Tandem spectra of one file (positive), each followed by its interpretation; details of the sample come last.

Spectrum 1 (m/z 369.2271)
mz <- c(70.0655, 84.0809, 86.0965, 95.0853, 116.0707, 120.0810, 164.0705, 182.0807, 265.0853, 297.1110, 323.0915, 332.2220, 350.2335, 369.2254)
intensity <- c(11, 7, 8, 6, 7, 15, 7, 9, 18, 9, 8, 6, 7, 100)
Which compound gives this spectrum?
Fragments with one fitting formula: 120.0810 C8H10N+, 116.0707 C5H10NO2+, 95.0853 C7H11+, 86.0965 C5H12N+, 84.0809 C5H10N+, 70.0655 C4H8N+. Possible markers: 120.0810 (phenylalanine immonium), 86.0965 (leucine or isoleucine immonium), 84.0809 (lysine or pipecolate immonium). Candidate ion formulas, none certain: C21H29N4O2+ (68% of fragment height). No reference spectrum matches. Retention time: 2.6 min.

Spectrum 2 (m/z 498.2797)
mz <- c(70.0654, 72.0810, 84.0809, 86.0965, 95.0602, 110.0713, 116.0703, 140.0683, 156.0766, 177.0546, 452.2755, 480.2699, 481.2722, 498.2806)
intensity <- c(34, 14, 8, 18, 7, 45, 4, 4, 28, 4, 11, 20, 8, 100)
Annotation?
Precursor loses H2O to 480.2699, CH2O2 to 452.2755. Candidate ion formulas, none certain: C24H40N3O8+ (89% of fragment height). The first would be C24H39N3O8 as [M+H]+. Assuming C24H40N3O8+: assigned ions: 480.2699 C24H38N3O7+, 452.2755 C23H38N3O6+, 177.0546 C10H9O3+, 156.0766 C6H10N3O2+, 116.0703 C5H10NO2+, 110.0713 C5H8N3+, 95.0602 C5H7N2+, 86.0965 C5H12N+, 84.0809 C5H10N+, 72.0810 C4H10N+, 70.0654 C4H8N+. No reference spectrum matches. Retention time: 2.5 min.

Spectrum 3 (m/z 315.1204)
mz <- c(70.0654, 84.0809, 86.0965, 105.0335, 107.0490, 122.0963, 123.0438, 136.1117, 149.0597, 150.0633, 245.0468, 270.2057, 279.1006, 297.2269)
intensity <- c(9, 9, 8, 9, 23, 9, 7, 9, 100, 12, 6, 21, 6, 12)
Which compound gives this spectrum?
C18H19O5+; most likely C18H18O5 as [M+H]+. No structure assigned. Retention time: 2.5 min.
Structure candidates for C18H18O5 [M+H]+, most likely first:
  5-Hydroxyenterolactone, O=C1OCC(Cc2cccc(O)c2)C1Cc1cc(O)cc(O)c1: 0.10
  4-Hydroxyenterolactone, O=C1OCC(Cc2cccc(O)c2)C1Cc1ccc(O)c(O)c1: 0.06
  4'-Hydroxyenterolactone, O=C1OCC(Cc2ccc(O)c(O)c2)C1Cc1cccc(O)c1: 0.04
  6'-Hydroxyenterolactone, O=C1OCC(Cc2cc(O)ccc2O)C1Cc1cccc(O)c1: 0.03
  none of these: 0.77
Annotated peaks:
  279.1006 = C18H15O3+ (2 H2O lost)
  149.0597 = C9H9O2+
  123.0438 = C7H7O2+
  107.0490 = C7H7O+
  105.0335 = C7H5O+

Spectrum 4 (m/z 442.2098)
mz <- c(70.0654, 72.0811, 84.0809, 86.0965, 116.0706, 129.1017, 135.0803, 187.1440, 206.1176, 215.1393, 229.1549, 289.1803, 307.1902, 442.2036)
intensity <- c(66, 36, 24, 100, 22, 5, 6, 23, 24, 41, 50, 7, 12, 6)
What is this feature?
Ion formula probably C25H29N3NaO3+. Another ion of the same compound would help confirm this. Retention time: 2.5 min.
Annotated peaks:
  289.1803 = C18H25O3+
  206.1176 = C12H16NO2+
  187.1440 = C9H19N2O2+
  135.0803 = C9H11O+
  129.1017 = C6H13N2O+
  116.0706 = C5H10NO2+
  86.0965 = C5H12N+
  84.0809 = C5H10N+
  72.0811 = C4H10N+
  70.0654 = C4H8N+

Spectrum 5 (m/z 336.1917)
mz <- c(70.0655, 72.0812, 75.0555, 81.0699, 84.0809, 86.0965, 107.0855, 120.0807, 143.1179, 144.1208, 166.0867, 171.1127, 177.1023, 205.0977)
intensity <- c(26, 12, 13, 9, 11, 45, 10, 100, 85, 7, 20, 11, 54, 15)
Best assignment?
Tentatively Gly-Leu-Phe, CC(C)CC(NC(=O)CN)C(=O)NC(Cc1ccccc1)C(=O)O or a related isomer (C17H25N3O4, [M+H]+). Retention time: 2.5 min.
Structure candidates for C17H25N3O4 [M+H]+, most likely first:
  Gly-Leu-Phe, CC(C)CC(NC(=O)CN)C(=O)NC(Cc1ccccc1)C(=O)O: 0.29
  Gly-Phe-Leu, CC(C)CC(NC(=O)C(Cc1ccccc1)NC(=O)CN)C(=O)O: 0.05
  Gly-Phe-Ile, CCC(C)C(NC(=O)C(Cc1ccccc1)NC(=O)CN)C(=O)O: 0.05
  Gly-Ile-Phe, CCC(C)C(NC(=O)CN)C(=O)NC(Cc1ccccc1)C(=O)O: 0.05
  none of these: 0.56
Annotated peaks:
  205.0977 = C11H13N2O2+
  177.1023 = C10H13N2O+
  171.1127 = C8H15N2O2+
  166.0867 = C9H12NO2+
  143.1179 = C7H15N2O+
  120.0807 = C8H10N+
  107.0855 = C8H11+
  86.0965 = C5H12N+
  84.0809 = C5H10N+
  81.0699 = C6H9+
  75.0555 = C2H7N2O+
  72.0812 = C4H10N+
  70.0655 = C4H8N+

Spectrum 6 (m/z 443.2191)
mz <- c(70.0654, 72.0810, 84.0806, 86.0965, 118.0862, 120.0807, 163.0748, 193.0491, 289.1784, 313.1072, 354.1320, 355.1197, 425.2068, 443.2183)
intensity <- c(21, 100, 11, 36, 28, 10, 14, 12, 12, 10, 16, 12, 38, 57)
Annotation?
Ion formula probably C24H31N2O6+. Retention time: 2.6 min.
Annotated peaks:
  443.2183 = C24H31N2O6+ precursor
  425.2068 = C24H29N2O5+ (H2O lost)
  355.1197 = C20H19O6+ (C4H12N2 lost)
  354.1320 = C20H20NO5+ (C4H11NO lost)
  313.1072 = C18H17O5+
  289.1784 = C18H25O3+
  193.0491 = C10H9O4+
  163.0748 = C10H11O2+
  120.0807 = C8H10N+
  118.0862 = C5H12NO2+
  86.0965 = C5H12N+
  84.0806 = C5H10N+
  72.0810 = C4H10N+
  70.0654 = C4H8N+

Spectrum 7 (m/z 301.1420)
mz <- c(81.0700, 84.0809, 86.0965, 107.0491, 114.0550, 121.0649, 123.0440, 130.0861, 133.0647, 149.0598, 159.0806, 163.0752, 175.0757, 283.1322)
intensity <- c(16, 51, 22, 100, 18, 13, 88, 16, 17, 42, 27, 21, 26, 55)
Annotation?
Precursor loses H2O to 283.1322. Fragments with one fitting formula: 114.0550 C5H8NO2+, 86.0965 C5H12N+, 84.0809 C5H10N+, 81.0700 C6H9+. Possible markers: 86.0965 (leucine or isoleucine immonium), 84.0809 (lysine or pipecolate immonium). Candidate ion formulas, none certain: C13H22ClN4O2+ (97% of fragment height). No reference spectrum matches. Retention time: 2.6 min.

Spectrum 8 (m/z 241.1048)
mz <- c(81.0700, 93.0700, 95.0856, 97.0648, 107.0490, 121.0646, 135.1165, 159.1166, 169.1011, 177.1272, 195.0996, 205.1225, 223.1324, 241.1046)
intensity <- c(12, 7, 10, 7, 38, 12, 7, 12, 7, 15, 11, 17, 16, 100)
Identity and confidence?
C10H18NaO5+; most likely C10H18O5 as [M+Na]+. No structure assigned. Another ion of the same compound would help confirm this. Retention time: 2.5 min.
Annotated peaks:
  241.1046 = C10H18NaO5+ precursor
  195.0996 = C9H16NaO3+ (CH2O2 lost)
  121.0646 = C8H9O+
  107.0490 = C7H7O+
  97.0648 = C6H9O+
  95.0856 = C7H11+
  93.0700 = C7H9+
  81.0700 = C6H9+

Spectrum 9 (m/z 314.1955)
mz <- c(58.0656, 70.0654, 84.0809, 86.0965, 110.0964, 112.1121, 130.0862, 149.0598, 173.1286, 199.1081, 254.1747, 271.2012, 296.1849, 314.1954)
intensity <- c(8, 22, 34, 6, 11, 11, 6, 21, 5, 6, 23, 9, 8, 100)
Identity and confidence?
Precursor loses H2O to 296.1849, C2H4O2 to 254.1747. Candidate ion formulas, none certain: C16H28NO5+ (77% of fragment height). The first would be C16H27NO5 as [M+H]+. Assuming C16H28NO5+: fragment formulas: 296.1849 C16H26NO4+, 254.1747 C14H24NO3+, 149.0598 C9H9O2+, 130.0862 C6H12NO2+, 112.1121 C7H14N+, 110.0964 C7H12N+, 86.0965 C5H12N+, 84.0809 C5H10N+, 70.0654 C4H8N+, 58.0656 C3H8N+. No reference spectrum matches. Retention time: 2.6 min.

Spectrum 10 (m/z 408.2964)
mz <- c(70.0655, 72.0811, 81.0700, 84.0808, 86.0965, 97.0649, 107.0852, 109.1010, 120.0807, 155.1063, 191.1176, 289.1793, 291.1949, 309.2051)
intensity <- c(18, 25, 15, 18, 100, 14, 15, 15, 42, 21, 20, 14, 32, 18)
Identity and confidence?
Fragments with one fitting formula: 120.0807 C8H10N+, 109.1010 C8H13+, 107.0852 C8H11+, 86.0965 C5H12N+, 84.0808 C5H10N+, 81.0700 C6H9+, 72.0811 C4H10N+, 70.0655 C4H8N+. Possible markers: 120.0807 (phenylalanine immonium), 86.0965 (leucine or isoleucine immonium), 84.0808 (lysine or pipecolate immonium). Candidate ion formulas, none certain: C20H42NO7+ (91% of fragment height). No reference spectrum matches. Retention time: 2.6 min.

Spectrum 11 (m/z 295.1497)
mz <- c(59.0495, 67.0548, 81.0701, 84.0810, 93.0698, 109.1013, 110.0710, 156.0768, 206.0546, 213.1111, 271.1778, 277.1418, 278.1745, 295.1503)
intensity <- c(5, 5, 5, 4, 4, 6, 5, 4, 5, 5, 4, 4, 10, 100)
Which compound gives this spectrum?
Fragments with one fitting formula: 110.0710 C5H8N3+, 109.1013 C8H13+, 93.0698 C7H9+, 84.0810 C5H10N+, 81.0701 C6H9+, 67.0548 C5H7+, 59.0495 C3H7O+. Possible markers: 110.0710 (histidine immonium), 84.0810 (lysine or pipecolate immonium). Formula: undetermined. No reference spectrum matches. Retention time: 2.6 min.

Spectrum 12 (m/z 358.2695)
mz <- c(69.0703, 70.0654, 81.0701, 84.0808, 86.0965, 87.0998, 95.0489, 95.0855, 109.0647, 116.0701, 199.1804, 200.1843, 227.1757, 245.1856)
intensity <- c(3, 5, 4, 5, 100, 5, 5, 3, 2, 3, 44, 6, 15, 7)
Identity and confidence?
C18H36N3O4+; most likely C18H35N3O4 as [M+H]+. No structure assigned. Retention time: 2.5 min.
Structure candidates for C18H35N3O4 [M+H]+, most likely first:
  Leu-leu-leu, CC(C)CC(N)C(=O)NC(CC(C)C)C(=O)NC(CC(C)C)C(=O)O: 0.15
  Ile-Ile-Ile, CCC(C)C(N)C(=O)NC(C(=O)NC(C(=O)O)C(C)CC)C(C)CC: 0.04
  none of these: 0.81
Annotated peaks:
  245.1856 = C12H25N2O3+
  227.1757 = C12H23N2O2+
  199.1804 = C11H23N2O+
  95.0489 = C6H7O+
  86.0965 = C5H12N+
  84.0808 = C5H10N+
  70.0654 = C4H8N+

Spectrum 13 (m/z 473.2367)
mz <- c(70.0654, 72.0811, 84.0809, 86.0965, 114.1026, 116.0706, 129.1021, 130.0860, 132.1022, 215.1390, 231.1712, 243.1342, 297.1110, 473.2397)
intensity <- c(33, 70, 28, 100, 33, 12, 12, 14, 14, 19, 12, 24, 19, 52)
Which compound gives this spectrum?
C24H33N4O6+; most likely C24H32N4O6 as [M+H]+. No structure assigned. A better scan would help confirm this. Retention time: 2.6 min.
Annotated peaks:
  473.2397 = C24H33N4O6+ precursor
  297.1110 = C18H17O4+
  243.1342 = C11H19N2O4+
  231.1712 = C11H23N2O3+
  215.1390 = C10H19N2O3+
  132.1022 = C6H14NO2+
  130.0860 = C6H12NO2+
  129.1021 = C6H13N2O+
  116.0706 = C5H10NO2+
  114.1026 = C5H12N3+
  86.0965 = C5H12N+
  84.0809 = C5H10N+
  72.0811 = C4H10N+
  70.0654 = C4H8N+

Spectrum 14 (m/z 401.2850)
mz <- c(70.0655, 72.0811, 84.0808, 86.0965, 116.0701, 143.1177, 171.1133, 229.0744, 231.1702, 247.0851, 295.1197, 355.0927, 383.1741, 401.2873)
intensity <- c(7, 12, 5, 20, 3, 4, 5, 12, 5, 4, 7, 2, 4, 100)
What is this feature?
Fragments with one fitting formula: 116.0701 C5H10NO2+, 86.0965 C5H12N+, 84.0808 C5H10N+, 72.0811 C4H10N+, 70.0655 C4H8N+. Possible markers: 86.0965 (leucine or isoleucine immonium), 84.0808 (lysine or pipecolate immonium), 70.0655 (proline immonium). Formula: undetermined. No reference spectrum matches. Retention time: 2.6 min.

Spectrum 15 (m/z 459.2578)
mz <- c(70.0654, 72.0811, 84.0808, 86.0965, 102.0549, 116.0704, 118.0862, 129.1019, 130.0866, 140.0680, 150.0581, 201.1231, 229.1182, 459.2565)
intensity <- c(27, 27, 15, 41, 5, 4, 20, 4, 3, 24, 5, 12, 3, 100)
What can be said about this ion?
Fragments with one fitting formula: 130.0866 C6H12NO2+, 118.0862 C5H12NO2+, 116.0704 C5H10NO2+, 102.0549 C4H8NO2+, 86.0965 C5H12N+, 84.0808 C5H10N+, 72.0811 C4H10N+, 70.0654 C4H8N+. Possible markers: 86.0965 (leucine or isoleucine immonium), 84.0808 (lysine or pipecolate immonium), 70.0654 (proline immonium). Formula: undetermined. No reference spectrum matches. Retention time: 2.6 min.

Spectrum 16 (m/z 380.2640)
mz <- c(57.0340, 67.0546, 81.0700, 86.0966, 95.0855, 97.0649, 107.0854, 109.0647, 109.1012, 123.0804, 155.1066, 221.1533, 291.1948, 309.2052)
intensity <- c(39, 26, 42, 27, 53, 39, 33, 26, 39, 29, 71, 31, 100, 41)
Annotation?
Ion formula probably C18H38NO7+. Retention time: 2.6 min.
Annotated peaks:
  309.2052 = C18H29O4+ (H9NO3 lost)
  291.1948 = C18H27O3+ (H11NO4 lost)
  155.1066 = C9H15O2+
  123.0804 = C8H11O+
  109.1012 = C8H13+
  109.0647 = C7H9O+
  107.0854 = C8H11+
  97.0649 = C6H9O+
  95.0855 = C7H11+
  81.0700 = C6H9+
  67.0546 = C5H7+
  57.0340 = C3H5O+

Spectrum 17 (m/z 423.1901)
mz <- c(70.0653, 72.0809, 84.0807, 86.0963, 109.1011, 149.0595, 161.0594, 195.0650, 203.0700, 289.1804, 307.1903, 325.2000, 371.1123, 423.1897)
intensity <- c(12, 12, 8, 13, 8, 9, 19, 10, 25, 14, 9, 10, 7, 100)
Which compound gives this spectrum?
Fragments with one fitting formula: 109.1011 C8H13+, 86.0963 C5H12N+, 84.0807 C5H10N+, 72.0809 C4H10N+, 70.0653 C4H8N+. Possible markers: 86.0963 (leucine or isoleucine immonium), 84.0807 (lysine or pipecolate immonium), 70.0653 (proline immonium). Formula: undetermined. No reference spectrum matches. Retention time: 2.6 min.

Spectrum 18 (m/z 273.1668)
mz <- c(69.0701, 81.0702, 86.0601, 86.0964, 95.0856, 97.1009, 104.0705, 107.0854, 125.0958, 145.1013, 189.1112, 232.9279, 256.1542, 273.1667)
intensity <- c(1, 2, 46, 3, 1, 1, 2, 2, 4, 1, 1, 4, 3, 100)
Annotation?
Likely inorganic or metal-containing ion. A better scan would help confirm this. Retention time: 2.5 min.

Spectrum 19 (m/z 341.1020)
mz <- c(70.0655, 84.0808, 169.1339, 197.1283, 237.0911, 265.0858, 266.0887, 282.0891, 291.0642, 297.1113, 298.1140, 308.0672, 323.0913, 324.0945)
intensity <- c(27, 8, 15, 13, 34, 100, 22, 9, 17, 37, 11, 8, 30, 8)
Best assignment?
Precursor loses H2O to 323.0913, CO2 to 297.1113. Fragments with one fitting formula: 169.1339 C9H17N2O+, 84.0808 C5H10N+, 70.0655 C4H8N+. Possible markers: 70.0655 (proline immonium). Candidate ion formulas, none certain: C12H17N6O4S+ (92% of fragment height). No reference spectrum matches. Retention time: 2.6 min.

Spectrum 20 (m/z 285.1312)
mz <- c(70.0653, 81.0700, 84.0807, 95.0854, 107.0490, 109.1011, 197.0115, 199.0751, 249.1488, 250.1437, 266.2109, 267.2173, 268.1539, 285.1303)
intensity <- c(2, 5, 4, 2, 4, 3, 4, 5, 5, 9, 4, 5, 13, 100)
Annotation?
Fragments with one fitting formula: 109.1011 C8H13+, 95.0854 C7H11+, 84.0807 C5H10N+, 81.0700 C6H9+, 70.0653 C4H8N+. Possible markers: 84.0807 (lysine or pipecolate immonium), 70.0653 (proline immonium). Formula: undetermined. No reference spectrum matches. Retention time: 2.6 min.

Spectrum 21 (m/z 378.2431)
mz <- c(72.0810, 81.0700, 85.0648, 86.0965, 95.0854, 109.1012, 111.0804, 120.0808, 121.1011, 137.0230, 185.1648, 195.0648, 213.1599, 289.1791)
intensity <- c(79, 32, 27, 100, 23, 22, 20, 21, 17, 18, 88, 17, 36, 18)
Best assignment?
Fragments with one fitting formula: 120.0808 C8H10N+, 109.1012 C8H13+, 95.0854 C7H11+, 86.0965 C5H12N+, 81.0700 C6H9+, 72.0810 C4H10N+. Possible markers: 120.0808 (phenylalanine immonium), 86.0965 (leucine or isoleucine immonium). Formula: undetermined. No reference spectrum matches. Retention time: 2.6 min.

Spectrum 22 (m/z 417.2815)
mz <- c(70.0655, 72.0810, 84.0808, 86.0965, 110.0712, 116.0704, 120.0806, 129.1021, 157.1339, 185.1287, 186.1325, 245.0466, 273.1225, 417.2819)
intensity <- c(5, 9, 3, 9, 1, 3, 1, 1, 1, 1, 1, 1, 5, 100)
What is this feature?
Fragments with one fitting formula: 157.1339 C8H17N2O+, 120.0806 C8H10N+, 116.0704 C5H10NO2+, 86.0965 C5H12N+, 84.0808 C5H10N+, 72.0810 C4H10N+, 70.0655 C4H8N+. Possible markers: 120.0806 (phenylalanine immonium), 86.0965 (leucine or isoleucine immonium), 84.0808 (lysine or pipecolate immonium). Formula: undetermined. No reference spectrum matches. Retention time: 2.5 min.

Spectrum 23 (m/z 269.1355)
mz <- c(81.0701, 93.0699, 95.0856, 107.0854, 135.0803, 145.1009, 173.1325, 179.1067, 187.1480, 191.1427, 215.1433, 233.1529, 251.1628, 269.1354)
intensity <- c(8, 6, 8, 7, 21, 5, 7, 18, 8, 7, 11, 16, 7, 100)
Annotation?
Fragments with one fitting formula: 145.1009 C11H13+, 107.0854 C8H11+, 95.0856 C7H11+, 93.0699 C7H9+, 81.0701 C6H9+. Formula: undetermined. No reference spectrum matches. Retention time: 2.5 min.

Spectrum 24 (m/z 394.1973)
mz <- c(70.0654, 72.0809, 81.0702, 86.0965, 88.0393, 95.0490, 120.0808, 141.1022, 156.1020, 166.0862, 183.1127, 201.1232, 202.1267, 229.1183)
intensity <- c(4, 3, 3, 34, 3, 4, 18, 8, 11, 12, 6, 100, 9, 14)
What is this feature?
Tentatively Asp-Ile-Phe, CCC(C)C(NC(=O)C(N)CC(=O)O)C(=O)NC(Cc1ccccc1)C(=O)O or a related isomer (C19H27N3O6, [M+H]+). Retention time: 2.5 min.
Structure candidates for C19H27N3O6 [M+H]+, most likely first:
  Asp-Ile-Phe, CCC(C)C(NC(=O)C(N)CC(=O)O)C(=O)NC(Cc1ccccc1)C(=O)O: 0.51
  Asp-Leu-Phe, CC(C)CC(NC(=O)C(N)CC(=O)O)C(=O)NC(Cc1ccccc1)C(=O)O: 0.07
  none of these: 0.42
Annotated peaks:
  229.1183 = C10H17N2O4+
  201.1232 = C9H17N2O3+
  183.1127 = C9H15N2O2+
  166.0862 = C9H12NO2+
  156.1020 = C8H14NO2+
  141.1022 = C7H13N2O+
  120.0808 = C8H10N+
  86.0965 = C5H12N+

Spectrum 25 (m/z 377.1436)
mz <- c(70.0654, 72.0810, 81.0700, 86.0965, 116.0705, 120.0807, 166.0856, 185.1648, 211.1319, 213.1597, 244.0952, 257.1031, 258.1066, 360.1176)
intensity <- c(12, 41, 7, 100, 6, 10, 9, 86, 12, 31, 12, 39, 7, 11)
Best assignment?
[M+H]+ of C17H20N4O6, probably Riboflavin, Cc1cc2nc3c(=O)[nH]c(=O)nc-3n(CC(O)C(O)C(O)CO)c2cc1C. Likely class: Pteridines and derivatives. Retention time: 2.5 min.
Structure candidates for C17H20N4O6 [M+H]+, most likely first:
  Riboflavin, Cc1cc2nc3c(=O)[nH]c(=O)nc-3n(CC(O)C(O)C(O)CO)c2cc1C: 0.70
  Cc1cc(CC(O)C(O)C(O)CO)c2nc3[nH]c(=O)[nH]c(=O)c3nc2c1C: 0.04
  none of these: 0.26
Annotated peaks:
  360.1176 = C17H18N3O6+ (NH3 lost)
  166.0856 = C9H12NO2+
  120.0807 = C8H10N+
  116.0705 = C5H10NO2+
  86.0965 = C5H12N+
  81.0700 = C6H9+
  72.0810 = C4H10N+
  70.0654 = C4H8N+

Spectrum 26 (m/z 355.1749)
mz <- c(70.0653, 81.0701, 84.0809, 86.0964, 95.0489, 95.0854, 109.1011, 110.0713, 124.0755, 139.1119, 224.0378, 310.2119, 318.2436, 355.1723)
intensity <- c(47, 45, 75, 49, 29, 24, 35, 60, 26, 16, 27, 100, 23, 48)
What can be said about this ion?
Fragments with one fitting formula: 109.1011 C8H13+, 95.0854 C7H11+, 86.0964 C5H12N+, 84.0809 C5H10N+, 81.0701 C6H9+, 70.0653 C4H8N+. Possible markers: 86.0964 (leucine or isoleucine immonium), 84.0809 (lysine or pipecolate immonium), 70.0653 (proline immonium). Formula: undetermined. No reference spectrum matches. Retention time: 2.6 min.

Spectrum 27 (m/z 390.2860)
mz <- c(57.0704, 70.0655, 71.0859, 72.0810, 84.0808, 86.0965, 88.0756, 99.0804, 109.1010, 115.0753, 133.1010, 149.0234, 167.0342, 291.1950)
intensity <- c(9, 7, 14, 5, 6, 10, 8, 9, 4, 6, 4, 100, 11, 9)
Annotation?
Fragments with one fitting formula: 88.0756 C4H10NO+, 86.0965 C5H12N+, 84.0808 C5H10N+, 72.0810 C4H10N+, 71.0859 C5H11+, 70.0655 C4H8N+, 57.0704 C4H9+. Formula: undetermined. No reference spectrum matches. Retention time: 2.5 min.

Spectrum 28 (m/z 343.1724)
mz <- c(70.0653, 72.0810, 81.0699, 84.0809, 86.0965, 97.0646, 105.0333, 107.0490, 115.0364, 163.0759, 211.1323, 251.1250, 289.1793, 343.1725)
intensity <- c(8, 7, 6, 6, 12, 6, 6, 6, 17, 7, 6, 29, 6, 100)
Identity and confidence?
Fragments with one fitting formula: 86.0965 C5H12N+, 84.0809 C5H10N+, 81.0699 C6H9+, 72.0810 C4H10N+, 70.0653 C4H8N+. Possible markers: 86.0965 (leucine or isoleucine immonium), 84.0809 (lysine or pipecolate immonium), 70.0653 (proline immonium). Formula: undetermined. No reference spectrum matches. Retention time: 2.6 min.

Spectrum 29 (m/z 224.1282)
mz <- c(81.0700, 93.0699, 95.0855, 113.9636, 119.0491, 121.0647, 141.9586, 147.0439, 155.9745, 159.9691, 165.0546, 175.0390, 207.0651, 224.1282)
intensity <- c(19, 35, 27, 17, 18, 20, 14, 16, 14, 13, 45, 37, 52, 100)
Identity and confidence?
Ion formula probably C12H18NO3+. Retention time: 2.5 min.
Annotated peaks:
  224.1282 = C12H18NO3+ precursor
  165.0546 = C9H9O3+ (C3H9N lost)
  147.0439 = C9H7O2+ (C3H11NO lost)
  121.0647 = C8H9O+
  119.0491 = C8H7O+
  95.0855 = C7H11+
  93.0699 = C7H9+
  81.0700 = C6H9+

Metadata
Source: Mus musculus
MS platform: Q Exactive
Preparation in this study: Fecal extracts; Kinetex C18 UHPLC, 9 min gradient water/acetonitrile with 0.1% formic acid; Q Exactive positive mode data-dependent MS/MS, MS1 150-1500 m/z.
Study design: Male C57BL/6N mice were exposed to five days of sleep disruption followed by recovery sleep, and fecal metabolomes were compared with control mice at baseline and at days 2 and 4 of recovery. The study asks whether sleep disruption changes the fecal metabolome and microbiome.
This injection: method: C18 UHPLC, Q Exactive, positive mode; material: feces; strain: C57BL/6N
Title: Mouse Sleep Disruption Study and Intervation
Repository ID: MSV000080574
